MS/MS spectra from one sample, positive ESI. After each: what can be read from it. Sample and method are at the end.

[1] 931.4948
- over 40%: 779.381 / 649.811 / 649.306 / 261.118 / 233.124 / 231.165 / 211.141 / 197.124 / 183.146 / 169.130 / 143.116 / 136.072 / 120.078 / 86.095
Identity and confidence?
By mass alone: 86.095 C5H12N+. Commonly read as 86.095 (leucine or isoleucine immonium), though other structures fit. Formula: undetermined. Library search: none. RT 5.3 min.

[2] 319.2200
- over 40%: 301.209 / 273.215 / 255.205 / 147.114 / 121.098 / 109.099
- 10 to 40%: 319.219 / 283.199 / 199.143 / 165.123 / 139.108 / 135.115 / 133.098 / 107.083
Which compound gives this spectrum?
Losses from the precursor: H2O to 301.209, 2 H2O to 283.199, CH2O2 to 273.215, CH2O2 + H2O to 255.205. Formula: undetermined. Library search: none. RT 4.8 min.

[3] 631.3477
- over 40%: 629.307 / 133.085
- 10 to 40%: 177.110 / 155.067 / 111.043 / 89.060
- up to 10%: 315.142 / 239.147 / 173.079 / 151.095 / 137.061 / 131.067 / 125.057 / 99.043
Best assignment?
Best ion formula, uncertain: C28H55O15+. A better scan would help confirm this. RT 3.9 min.

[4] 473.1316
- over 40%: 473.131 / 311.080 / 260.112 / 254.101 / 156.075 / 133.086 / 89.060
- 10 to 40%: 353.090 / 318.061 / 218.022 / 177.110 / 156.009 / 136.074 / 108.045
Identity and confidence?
Losses from the precursor: C6H10O5 to 311.080. Best ion formula, uncertain: C18H25N4O9S+. A better scan would help confirm this. Estimated probability 0.62. RT 3.6 min.

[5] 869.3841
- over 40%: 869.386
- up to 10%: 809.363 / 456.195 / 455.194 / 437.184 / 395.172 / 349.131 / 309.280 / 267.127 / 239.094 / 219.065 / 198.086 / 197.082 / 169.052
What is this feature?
Losses from the precursor: C2H4O2 to 809.363. Fragment formulas: 455.194 C22H31O10+, 219.065 C12H11O4+, 197.082 C10H13O4+. Tentatively CC(=O)OCC1(OC2OC(COC(=O)C(C)C)C(OC(=O)C(C)C)C(OC(=O)C(C)C)C2OC(C)=O)OC(COC(=O)C(C)C)C(OC(=O)C(C)C)C1OC(=O)C(C)C or a related isomer (C40H62O19, [M+Na]+). Estimated probability 0.52. RT 8.7 min.
Candidates for C40H62O19 [M+Na]+, with the chance of each: 0.24 Sucrose acetate isobutyrate, CC(=O)OCC1OC(OC2(COC(C)=O)OC(COC(=O)C(C)C)C(OC(=O)C(C)C)C2OC(=O)C(C)C)C(OC(=O)C(C)C)C(OC(=O)C(C)C)C1OC(=O)C(C)C | 0.20 CC(=O)OCC1OC(OC2(COC(=O)C(C)C)OC(COC(C)=O)C(OC(=O)C(C)C)C2OC(=O)C(C)C)C(OC(=O)C(C)C)C(OC(=O)C(C)C)C1OC(=O)C(C)C | 0.08 CC(=O)OCC1(OC2OC(COC(=O)C(C)C)C(OC(=O)C(C)C)C(OC(=O)C(C)C)C2OC(C)=O)OC(COC(=O)C(C)C)C(OC(=O)C(C)C)C1OC(=O)C(C)C | 0.03 CCCC(=O)OCC1(OC2OC(COC(C)=O)C(OC(=O)CCC)C(OC(=O)CCC)C2OC(=O)CCC)OC(COC(C)=O)C(OC(=O)CCC)C1OC(=O)CCC | 0.45 none of these

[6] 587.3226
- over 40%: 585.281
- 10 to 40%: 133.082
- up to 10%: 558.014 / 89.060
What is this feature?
Best ion formula, uncertain: C26H51O14+. A better scan would help confirm this. Much of the strong signal is not assigned to this ion. RT 3.8 min.

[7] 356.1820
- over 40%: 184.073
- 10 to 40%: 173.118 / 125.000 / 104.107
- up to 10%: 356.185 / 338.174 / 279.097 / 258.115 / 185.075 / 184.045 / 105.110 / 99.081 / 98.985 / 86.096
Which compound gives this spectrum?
Main product ions: 184.073 C5H15NO4P+, 104.107 C5H14NO+. Probably LPC 6:0, C14H30NO7P, as [M+H]+. Estimated probability 0.75. RT 3.4 min.

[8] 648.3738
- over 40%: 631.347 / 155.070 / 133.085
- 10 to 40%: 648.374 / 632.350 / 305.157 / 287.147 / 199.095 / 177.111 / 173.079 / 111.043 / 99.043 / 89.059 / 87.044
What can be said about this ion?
Losses from the precursor: NH3 to 631.347. By mass alone: 89.059 C4H9O2+, 87.044 C4H7O2+. Commonly read as 89.059 (polyethylene glycol unit), though other structures fit. Formula: undetermined. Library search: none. RT 3.9 min.

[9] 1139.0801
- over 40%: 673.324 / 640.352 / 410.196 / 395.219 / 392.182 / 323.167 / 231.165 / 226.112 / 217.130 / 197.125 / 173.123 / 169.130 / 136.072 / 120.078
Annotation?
Formula: undetermined. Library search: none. RT 5.3 min.

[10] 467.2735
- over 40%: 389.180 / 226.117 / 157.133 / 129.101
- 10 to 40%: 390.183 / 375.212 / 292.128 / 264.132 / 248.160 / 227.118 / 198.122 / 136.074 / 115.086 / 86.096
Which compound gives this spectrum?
By mass alone: 115.086 C5H11N2O+, 86.096 C5H12N+. Commonly read as 86.096 (leucine or isoleucine immonium), though other structures fit. Formula: undetermined. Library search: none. RT 3.7 min.

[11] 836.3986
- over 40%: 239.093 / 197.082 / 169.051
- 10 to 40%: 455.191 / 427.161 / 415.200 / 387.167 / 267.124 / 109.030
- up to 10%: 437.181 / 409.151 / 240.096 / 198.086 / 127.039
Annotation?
Main product ions: 239.093 C12H15O5+, 197.082 C10H13O4+, 169.051 C8H9O4+. Tentatively CC(=O)OCC1(OC2OC(COC(=O)C(C)C)C(OC(=O)C(C)C)C(OC(=O)C(C)C)C2OC(=O)C(C)C)OC(COC(=O)C(C)C)C(OC(C)=O)C1OC(C)=O or a related isomer (C38H58O19, [M+NH4]+). Likely class: Organooxygen compounds. Estimated probability 0.52. RT 8.4 min.
Candidates for C38H58O19 [M+NH4]+, with the chance of each: 0.30 CC(=O)OCC1OC(OC2(COC(C)=O)OC(COC(C)=O)C(OC(=O)C(C)C)C2OC(=O)C(C)C)C(OC(=O)C(C)C)C(OC(=O)C(C)C)C1OC(=O)C(C)C | 0.15 CC(=O)OC1C(OC2(COC(=O)C(C)C)OC(COC(=O)C(C)C)C(OC(=O)C(C)C)C2OC(C)=O)OC(COC(=O)C(C)C)C(OC(=O)C(C)C)C1OC(C)=O | 0.06 CC(=O)OCC1(OC2OC(COC(=O)C(C)C)C(OC(=O)C(C)C)C(OC(=O)C(C)C)C2OC(=O)C(C)C)OC(COC(=O)C(C)C)C(OC(C)=O)C1OC(C)=O | 0.49 none of these

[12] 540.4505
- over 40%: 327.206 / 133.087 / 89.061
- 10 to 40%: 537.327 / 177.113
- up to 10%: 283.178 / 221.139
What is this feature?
Tentatively CCCCCCCCCCCCCCOCCOCCOCCOCCOCCOCCOCCO or a related isomer (C28H58O8, [M+NH4]+). Likely class: Organooxygen compounds. Estimated probability 0.59. RT 8.5 min.
Candidates for C28H58O8 [M+NH4]+, with the chance of each: 0.59 CCCCCCCCCCCCCCOCCOCCOCCOCCOCCOCCOCCO | 0.41 none of these

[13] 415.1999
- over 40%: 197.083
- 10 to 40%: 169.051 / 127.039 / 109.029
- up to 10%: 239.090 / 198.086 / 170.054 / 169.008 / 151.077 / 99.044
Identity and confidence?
Fragments: 197.083 C10H13O4+, 169.051 C8H9O4+, 127.039 C6H7O3+, 109.029 C6H5O2+. Best ion formula, uncertain: C20H31O9+. Estimated probability 0.76. RT 8.8 min.

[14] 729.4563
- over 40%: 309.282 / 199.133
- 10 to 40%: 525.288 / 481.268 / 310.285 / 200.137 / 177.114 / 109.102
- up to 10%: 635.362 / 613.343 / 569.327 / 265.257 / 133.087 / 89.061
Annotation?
By mass alone: 109.102 C8H13+, 89.061 C4H9O2+. Formula: undetermined. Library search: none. RT 8.7 min.

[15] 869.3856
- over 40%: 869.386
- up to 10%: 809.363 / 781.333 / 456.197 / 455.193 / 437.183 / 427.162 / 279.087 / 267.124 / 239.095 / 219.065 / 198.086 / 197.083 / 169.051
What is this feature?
Losses from the precursor: C2H4O2 to 809.363. Main product ions: 781.333 C38H53O17+, 455.193 C22H31O10+, 169.051 C8H9O4+. Tentatively CC(=O)OCC1(OC2OC(COC(=O)C(C)C)C(OC(=O)C(C)C)C(OC(=O)C(C)C)C2OC(C)=O)OC(COC(=O)C(C)C)C(OC(=O)C(C)C)C1OC(=O)C(C)C or a related isomer (C40H62O19, [M+Na]+). Estimated probability 0.52. RT 8.8 min.
Candidates for C40H62O19 [M+Na]+, with the chance of each: 0.24 Sucrose acetate isobutyrate, CC(=O)OCC1OC(OC2(COC(C)=O)OC(COC(=O)C(C)C)C(OC(=O)C(C)C)C2OC(=O)C(C)C)C(OC(=O)C(C)C)C(OC(=O)C(C)C)C1OC(=O)C(C)C | 0.20 CC(=O)OCC1OC(OC2(COC(=O)C(C)C)OC(COC(C)=O)C(OC(=O)C(C)C)C2OC(=O)C(C)C)C(OC(=O)C(C)C)C(OC(=O)C(C)C)C1OC(=O)C(C)C | 0.08 CC(=O)OCC1(OC2OC(COC(=O)C(C)C)C(OC(=O)C(C)C)C(OC(=O)C(C)C)C2OC(C)=O)OC(COC(=O)C(C)C)C(OC(=O)C(C)C)C1OC(=O)C(C)C | 0.03 CCCC(=O)OCC1(OC2OC(COC(C)=O)C(OC(=O)CCC)C(OC(=O)CCC)C2OC(=O)CCC)OC(COC(C)=O)C(OC(=O)CCC)C1OC(=O)CCC | 0.45 none of these

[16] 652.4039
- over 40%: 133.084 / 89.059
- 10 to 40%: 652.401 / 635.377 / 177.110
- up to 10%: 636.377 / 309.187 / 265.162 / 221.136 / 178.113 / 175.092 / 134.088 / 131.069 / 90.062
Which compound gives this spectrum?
Losses from the precursor: NH3 to 635.377. Best ion formula, uncertain: C35H58NO10+. The call may need more than this one scan. Much of the strong signal is not assigned to this ion. RT 4.0 min.

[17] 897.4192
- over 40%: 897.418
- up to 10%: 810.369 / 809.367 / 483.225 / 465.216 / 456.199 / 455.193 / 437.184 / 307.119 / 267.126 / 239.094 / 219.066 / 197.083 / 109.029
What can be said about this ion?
By mass alone: 109.029 C6H5O2+. Formula: undetermined. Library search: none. RT 9.2 min.

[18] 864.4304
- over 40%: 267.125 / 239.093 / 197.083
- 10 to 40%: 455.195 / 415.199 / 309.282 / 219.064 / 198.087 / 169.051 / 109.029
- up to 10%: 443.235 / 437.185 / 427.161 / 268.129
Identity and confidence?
Best ion formula, uncertain: C40H66NO19+. Estimated probability 0.89. RT 8.8 min.

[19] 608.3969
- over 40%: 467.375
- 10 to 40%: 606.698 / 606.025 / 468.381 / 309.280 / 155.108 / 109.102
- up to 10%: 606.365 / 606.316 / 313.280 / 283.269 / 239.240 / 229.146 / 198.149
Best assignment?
Losses from the precursor: C2H8NO4P to 467.375. Assigned ions: 468.381 C24H55NO5P+, 467.375 C28H51O5+. Tentatively the lipid PE 25:1;O (C30H58NO9P, [M+H]+). Estimated probability 0.70. RT 8.0 min.

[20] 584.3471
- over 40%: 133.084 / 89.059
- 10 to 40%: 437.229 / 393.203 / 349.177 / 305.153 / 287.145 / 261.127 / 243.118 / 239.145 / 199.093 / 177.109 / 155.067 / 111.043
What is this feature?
Best ion formula, uncertain: C30H50NO10+. The call may need more than this one scan. Much of the strong signal is not assigned to this ion. RT 4.3 min.

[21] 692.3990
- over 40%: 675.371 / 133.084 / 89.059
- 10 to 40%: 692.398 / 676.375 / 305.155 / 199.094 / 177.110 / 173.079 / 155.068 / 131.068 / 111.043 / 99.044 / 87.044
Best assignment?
Losses from the precursor: NH3 to 675.371. By mass alone: 89.059 C4H9O2+, 87.044 C4H7O2+. Commonly read as 89.059 (polyethylene glycol unit), though other structures fit. Formula: undetermined. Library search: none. RT 3.9 min.

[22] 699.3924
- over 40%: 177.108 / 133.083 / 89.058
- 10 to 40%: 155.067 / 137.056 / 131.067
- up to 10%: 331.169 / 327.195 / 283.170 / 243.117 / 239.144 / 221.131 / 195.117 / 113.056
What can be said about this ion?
By mass alone: 89.058 C4H9O2+. Commonly read as 89.058 (polyethylene glycol unit), though other structures fit. Formula: undetermined. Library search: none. RT 4.5 min.

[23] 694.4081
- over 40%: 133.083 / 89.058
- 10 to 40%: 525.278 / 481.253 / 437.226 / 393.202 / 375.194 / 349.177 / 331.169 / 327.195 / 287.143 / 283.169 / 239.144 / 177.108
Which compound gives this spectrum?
By mass alone: 89.058 C4H9O2+. Commonly read as 89.058 (polyethylene glycol unit), though other structures fit. Formula: undetermined. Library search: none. RT 4.4 min.

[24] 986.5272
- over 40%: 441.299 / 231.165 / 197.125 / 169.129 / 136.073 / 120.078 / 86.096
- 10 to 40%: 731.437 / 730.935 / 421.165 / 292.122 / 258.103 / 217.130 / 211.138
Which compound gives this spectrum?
By mass alone: 86.096 C5H12N+. Commonly read as 86.096 (leucine or isoleucine immonium), though other structures fit. Formula: undetermined. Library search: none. RT 5.4 min.

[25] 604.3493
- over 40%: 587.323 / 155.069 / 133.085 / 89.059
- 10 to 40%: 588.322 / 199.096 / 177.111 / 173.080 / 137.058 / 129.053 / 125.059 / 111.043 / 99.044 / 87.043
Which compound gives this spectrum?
Losses from the precursor: NH3 to 587.323. Ion formula C26H54NO14+; adduct and structure open. A better scan would help confirm this. Estimated probability 0.90. RT 3.8 min.

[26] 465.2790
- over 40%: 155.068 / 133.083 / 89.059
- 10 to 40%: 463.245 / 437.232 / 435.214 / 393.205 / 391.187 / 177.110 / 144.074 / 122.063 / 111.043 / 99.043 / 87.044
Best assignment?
By mass alone: 89.059 C4H9O2+, 87.044 C4H7O2+. Commonly read as 89.059 (polyethylene glycol unit), though other structures fit. Formula: undetermined. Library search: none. RT 4.3 min.

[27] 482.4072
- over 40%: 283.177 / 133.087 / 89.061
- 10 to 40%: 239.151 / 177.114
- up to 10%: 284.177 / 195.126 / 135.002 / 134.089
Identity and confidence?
Likely formula C25H52O7 ([M+NH4]+, ion C25H56NO7+). Likely class: Organooxygen compounds. Estimated probability 0.88. RT 8.2 min.
Candidates for C25H52O7 [M+NH4]+, with the chance of each: 0.27 CCCCCCCCCCCCCOCCOCCOCCOCCOCCOCCO | 0.08 CCCCCCCCCCCC(C)OCCOCCOCCOCCOCCOCCO (in silico) | 0.65 none of these

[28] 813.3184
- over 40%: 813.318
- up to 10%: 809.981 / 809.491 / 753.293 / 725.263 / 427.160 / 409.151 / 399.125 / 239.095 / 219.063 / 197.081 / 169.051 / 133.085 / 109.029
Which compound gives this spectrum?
Losses from the precursor: C2H4O2 to 753.293. Likely formula C36H54O19 ([M+Na]+, ion C36H54NaO19+). Likely class: Organooxygen compounds. A better scan would help confirm this. Estimated probability 0.86. RT 7.8 min.

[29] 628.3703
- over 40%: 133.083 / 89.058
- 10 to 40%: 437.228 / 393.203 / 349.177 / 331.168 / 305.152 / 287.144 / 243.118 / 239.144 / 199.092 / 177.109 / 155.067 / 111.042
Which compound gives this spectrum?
By mass alone: 89.058 C4H9O2+. Commonly read as 89.058 (polyethylene glycol unit), though other structures fit. Formula: undetermined. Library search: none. RT 4.3 min.

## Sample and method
Source given for the study: food fermentation metagenome
Acquired on: maXis
Preparation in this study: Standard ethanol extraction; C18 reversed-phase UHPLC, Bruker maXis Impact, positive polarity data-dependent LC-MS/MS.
This injection: food description: yogurt sample; oikos; Costco; material: Yogurt_plain_NS_as_to_type_of_milk; dose: 14 uL injection; method: maXis Impact, C18 RP-UHPLC, positive mode LC-MS/MS; extract: ethanol
Study: GFOP - Food - Plate4 fermented
Repository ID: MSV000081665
